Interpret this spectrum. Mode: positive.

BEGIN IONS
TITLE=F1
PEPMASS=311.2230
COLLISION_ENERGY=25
276.278 100
275.201 84
293.212 84
294.287 79
95.086 68 C7H11+
97.102 59 C7H13+
83.086 57 C6H11+
81.071 54 C6H9+
109.102 53 C8H13+
135.117 42 C10H15+
121.102 41 C9H13+
279.232 40
149.133 35 C11H17+
123.117 35 C9H15+
164.922 30
98.105 29
111.118 29 C8H15+
311.223 29 precursor
111.081 24 C7H11O+
107.086 22 C8H11+
125.096 22 C8H13O+
150.137 19
END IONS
Composition C18H31O4+; not identified further. A better scan would help confirm this. The spectrum may be mixed. It comes off at 4.5 min.

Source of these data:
MS platform: Thermo Q Exactive Plus Orbitrap
Sample metadata: run type: pooled QC; method: positive mode, reversed phase C18; chromatography: Reversed phase; ACQUITY UPLC CSH C18 (100 x 2.1mm,1.7um); material: Liver
Title: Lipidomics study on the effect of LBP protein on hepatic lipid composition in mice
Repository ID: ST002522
